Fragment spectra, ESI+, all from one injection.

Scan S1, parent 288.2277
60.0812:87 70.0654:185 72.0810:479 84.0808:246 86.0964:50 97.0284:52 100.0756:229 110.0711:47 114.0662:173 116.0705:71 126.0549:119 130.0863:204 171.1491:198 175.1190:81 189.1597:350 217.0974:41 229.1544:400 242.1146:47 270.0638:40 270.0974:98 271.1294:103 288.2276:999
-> Ion formula probably C14H30N3O3+. Observed at 0.3 min.
Peaks:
60.0812: C3H10N+
70.0654: C4H8N+
72.0810: C4H10N+
84.0808: C5H10N+
86.0964: C5H12N+
97.0284: C5H5O2+
100.0756: C5H10NO+
110.0711: C5H8N3+
114.0662: C4H8N3O+
116.0705: C5H10NO2+
126.0549: C6H8NO2+
130.0863: C6H12NO2+
171.1491: C9H19N2O+
189.1597: C9H21N2O2+ (loss of C5H9NO)
229.1544: C11H21N2O3+ (loss of C3H9N)
288.2276: precursor

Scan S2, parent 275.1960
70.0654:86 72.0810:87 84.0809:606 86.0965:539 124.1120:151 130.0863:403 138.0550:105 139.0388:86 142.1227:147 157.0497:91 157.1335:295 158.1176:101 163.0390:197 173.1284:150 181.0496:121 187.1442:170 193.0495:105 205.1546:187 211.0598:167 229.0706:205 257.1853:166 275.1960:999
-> Likely formula C13H26N2O4 ([M+H]+, ion C13H27N2O4+). Likely class: Carboxylic acids and derivatives. Observed at 0.5 min.
Peaks:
70.0654: C4H8N+
72.0810: C4H10N+
84.0809: C5H10N+
86.0965: C5H12N+
124.1120: C8H14N+
130.0863: C6H12NO2+
138.0550: C7H8NO2+
139.0388: C7H7O3+
142.1227: C8H16NO+
157.1335: C8H17N2O+
158.1176: C8H16NO2+
173.1284: C8H17N2O2+
187.1442: C9H19N2O2+ (loss of C4H8O2)
205.1546: C9H21N2O3+ (loss of C4H6O)
257.1853: C13H25N2O3+ (loss of H2O)
275.1960: precursor

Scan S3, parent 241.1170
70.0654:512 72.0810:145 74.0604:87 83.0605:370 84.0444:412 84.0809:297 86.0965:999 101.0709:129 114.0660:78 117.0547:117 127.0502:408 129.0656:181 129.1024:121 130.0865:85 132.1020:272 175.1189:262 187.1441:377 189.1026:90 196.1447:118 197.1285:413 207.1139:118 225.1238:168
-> Neutral losses: CO2 to 197.1285. Low-mass fragments fit 132.1020 C6H14NO2+, 130.0865 C6H12NO2+, 129.1024 C6H13N2O+, 129.0656 C5H9N2O2+, 127.0502 C5H7N2O2+, 117.0547 C5H9O3+, 101.0709 C4H9N2O+, 86.0965 C5H12N+, 84.0809 C5H10N+, 84.0444 C4H6NO+, 83.0605 C4H7N2+, 74.0604 C3H8NO+, 72.0810 C4H10N+, 70.0654 C4H8N+. Possible markers: 86.0965 (leucine or isoleucine immonium), 84.0809 (lysine or pipecolate immonium), 84.0444 (glutamate or glutamine fragment). Candidate ion formulas, none certain: C11H17N2O4+ (82% of fragment height). Observed at 0.5 min.

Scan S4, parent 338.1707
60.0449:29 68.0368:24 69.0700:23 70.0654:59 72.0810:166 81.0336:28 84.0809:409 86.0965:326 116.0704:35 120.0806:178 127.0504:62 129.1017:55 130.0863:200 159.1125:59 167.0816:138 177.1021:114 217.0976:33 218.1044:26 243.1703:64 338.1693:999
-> Likely formula C16H23N3O5 ([M+H]+, ion C16H24N3O5+). This scan alone may not settle the call. Observed at 0.7 min.
Peaks:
60.0449: C2H6NO+
69.0700: C5H9+
70.0654: C4H8N+
72.0810: C4H10N+
81.0336: C5H5O+
84.0809: C5H10N+
86.0965: C5H12N+
116.0704: C5H10NO2+
120.0806: C8H10N+
127.0504: C5H7N2O2+
129.1017: C6H13N2O+
130.0863: C6H12NO2+
159.1125: C7H15N2O2+
167.0816: C8H11N2O2+
177.1021: C10H13N2O+
217.0976: C12H13N2O2+
338.1693: precursor

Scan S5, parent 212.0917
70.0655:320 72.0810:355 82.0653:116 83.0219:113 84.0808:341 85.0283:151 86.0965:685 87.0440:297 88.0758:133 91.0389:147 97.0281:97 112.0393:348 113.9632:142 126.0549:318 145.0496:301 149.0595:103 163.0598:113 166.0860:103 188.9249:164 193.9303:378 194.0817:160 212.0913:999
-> Neutral losses: H2O to 194.0817, CH2O2 to 166.0860. Low-mass fragments fit 145.0496 C6H9O4+, 126.0549 C6H8NO2+, 112.0393 C5H6NO2+, 91.0389 C3H7O3+, 88.0758 C4H10NO+, 87.0440 C4H7O2+, 86.0965 C5H12N+, 85.0283 C4H5O2+, 84.0808 C5H10N+, 82.0653 C5H8N+, 72.0810 C4H10N+, 70.0655 C4H8N+. Possible markers: 86.0965 (leucine or isoleucine immonium), 84.0808 (lysine or pipecolate immonium), 70.0655 (proline immonium). Observed at 0.8 min.

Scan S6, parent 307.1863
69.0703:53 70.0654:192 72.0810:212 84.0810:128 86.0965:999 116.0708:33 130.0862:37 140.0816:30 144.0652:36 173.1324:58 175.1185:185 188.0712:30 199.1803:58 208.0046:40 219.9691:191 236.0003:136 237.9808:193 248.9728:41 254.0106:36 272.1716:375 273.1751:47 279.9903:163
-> Low-mass fragments fit 86.0965 C5H12N+, 84.0810 C5H10N+, 72.0810 C4H10N+, 70.0654 C4H8N+, 69.0703 C5H9+. Possible markers: 86.0965 (leucine or isoleucine immonium), 70.0654 (proline immonium). Observed at 1.6 min.

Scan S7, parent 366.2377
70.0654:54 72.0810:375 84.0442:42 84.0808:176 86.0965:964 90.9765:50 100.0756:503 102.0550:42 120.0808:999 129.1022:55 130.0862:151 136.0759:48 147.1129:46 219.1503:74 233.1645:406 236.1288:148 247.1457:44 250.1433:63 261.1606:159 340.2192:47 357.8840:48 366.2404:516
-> Low-mass fragments fit 130.0862 C6H12NO2+, 129.1022 C6H13N2O+, 120.0808 C8H10N+, 100.0756 C5H10NO+, 86.0965 C5H12N+, 84.0808 C5H10N+, 72.0810 C4H10N+, 70.0654 C4H8N+. Possible markers: 120.0808 (phenylalanine immonium), 86.0965 (leucine or isoleucine immonium), 84.0808 (lysine or pipecolate immonium). Candidate ion formulas, none certain: C19H32N3O4+ (86% of fragment height). Observed at 1.8 min.

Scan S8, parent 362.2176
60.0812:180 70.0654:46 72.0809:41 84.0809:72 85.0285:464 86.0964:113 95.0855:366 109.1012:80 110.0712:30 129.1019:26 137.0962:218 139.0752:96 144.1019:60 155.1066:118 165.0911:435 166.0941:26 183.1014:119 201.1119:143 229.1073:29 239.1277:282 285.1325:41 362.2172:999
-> Likely the lipid CAR 10:1;O3 (C17H31NO7, [M+H]+). Observed at 2.2 min.
Peaks:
60.0812: C3H10N+
70.0654: C4H8N+
72.0809: C4H10N+
84.0809: C5H10N+
85.0285: C4H5O2+
86.0964: C5H12N+
95.0855: C7H11+
109.1012: C8H13+
137.0962: C9H13O+
139.0752: C8H11O2+
144.1019: C7H14NO2+
155.1066: C9H15O2+
165.0911: C10H13O2+
183.1014: C10H15O3+
201.1119: C10H17O4+
229.1073: C11H17O5+
285.1325: C14H21O6+ (loss of C3H11NO)
362.2172: precursor

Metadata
Source: Mus musculus
MS platform: Q Exactive
Preparation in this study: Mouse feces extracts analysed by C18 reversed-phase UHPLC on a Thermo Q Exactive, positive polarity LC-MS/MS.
Medium: normal chow diet
Genotype: wild type
Material: feces
Title: SEED - Fpr1
Tags: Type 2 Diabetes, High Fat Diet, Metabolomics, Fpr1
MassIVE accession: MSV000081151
